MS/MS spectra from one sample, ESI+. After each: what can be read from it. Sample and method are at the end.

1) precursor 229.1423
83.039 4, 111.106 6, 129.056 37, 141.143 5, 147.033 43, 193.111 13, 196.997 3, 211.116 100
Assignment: Best ion formula, uncertain: C12H21O4+. This scan alone may not settle the call. Much of the strong signal is not assigned to this ion. tR 0.1 min.

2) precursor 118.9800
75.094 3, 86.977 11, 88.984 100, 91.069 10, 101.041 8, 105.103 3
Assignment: Reads as inorganic or metal-containing ion. This scan alone may not settle the call. tR 0.4 min.

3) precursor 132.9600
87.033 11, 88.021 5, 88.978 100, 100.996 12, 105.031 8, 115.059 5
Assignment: Reads as inorganic or metal-containing ion. This scan alone may not settle the call. tR 0.5 min.

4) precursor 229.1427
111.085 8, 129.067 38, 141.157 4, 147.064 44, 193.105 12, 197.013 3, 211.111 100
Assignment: Best ion formula, uncertain: C12H21O4+. This scan alone may not settle the call. Much of the strong signal is not assigned to this ion. tR 1.2 min.

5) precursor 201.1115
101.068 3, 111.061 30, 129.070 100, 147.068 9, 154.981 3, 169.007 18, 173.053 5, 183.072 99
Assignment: Best ion formula, uncertain: C10H17O4+. This scan alone may not settle the call. Much of the strong signal is not assigned to this ion. tR 1.2 min.

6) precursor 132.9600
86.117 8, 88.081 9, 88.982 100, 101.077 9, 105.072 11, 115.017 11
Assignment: Reads as inorganic or metal-containing ion. This scan alone may not settle the call. tR 1.2 min.

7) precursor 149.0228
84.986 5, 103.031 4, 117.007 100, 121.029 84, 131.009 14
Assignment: Best ion formula, uncertain: C8H5O3+. This scan alone may not settle the call. Much of the strong signal is not assigned to this ion. tR 1.4 min.

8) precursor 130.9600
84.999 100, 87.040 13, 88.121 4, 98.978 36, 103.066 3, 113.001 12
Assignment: Reads as inorganic or metal-containing ion. This scan alone may not settle the call. tR 1.4 min.

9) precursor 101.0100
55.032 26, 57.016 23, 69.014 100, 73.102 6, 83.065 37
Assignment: Reads as inorganic or metal-containing ion. This scan alone may not settle the call. tR 1.4 min.

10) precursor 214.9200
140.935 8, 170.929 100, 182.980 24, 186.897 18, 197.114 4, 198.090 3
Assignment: Reads as inorganic or metal-containing ion. This scan alone may not settle the call. tR 1.6 min.

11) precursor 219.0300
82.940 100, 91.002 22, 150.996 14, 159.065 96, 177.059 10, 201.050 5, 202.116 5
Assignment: Reads as inorganic or metal-containing ion. This scan alone may not settle the call. tR 1.8 min.

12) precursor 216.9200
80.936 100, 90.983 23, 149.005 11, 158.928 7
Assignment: Reads as inorganic or metal-containing ion. This scan alone may not settle the call. tR 1.8 min.

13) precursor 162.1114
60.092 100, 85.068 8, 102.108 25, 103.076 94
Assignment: Best ion formula, uncertain: C7H16NO3+. This scan alone may not settle the call. Much of the strong signal is not assigned to this ion. tR 1.9 min.

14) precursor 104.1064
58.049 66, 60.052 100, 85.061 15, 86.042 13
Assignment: Best ion formula, uncertain: C5H14NO+. This scan alone may not settle the call. Much of the strong signal is not assigned to this ion. tR 1.9 min.

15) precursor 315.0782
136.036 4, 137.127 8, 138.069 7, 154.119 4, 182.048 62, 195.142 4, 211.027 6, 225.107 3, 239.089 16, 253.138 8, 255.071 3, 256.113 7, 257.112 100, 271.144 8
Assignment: Best ion formula, uncertain: C10H16N2NaO8+. This scan alone may not settle the call. Much of the strong signal is not assigned to this ion. tR 1.9 min.

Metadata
Sample origin: Homo sapiens
Mass spectrometer: LTQ Orbitrap Velos (Thermo Scientific)
Study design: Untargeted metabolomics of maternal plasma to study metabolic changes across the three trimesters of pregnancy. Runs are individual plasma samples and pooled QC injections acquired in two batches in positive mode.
Run details: material: maternal plasma
Study: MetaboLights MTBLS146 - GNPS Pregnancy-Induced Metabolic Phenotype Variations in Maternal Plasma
Tags: Homo sapiens
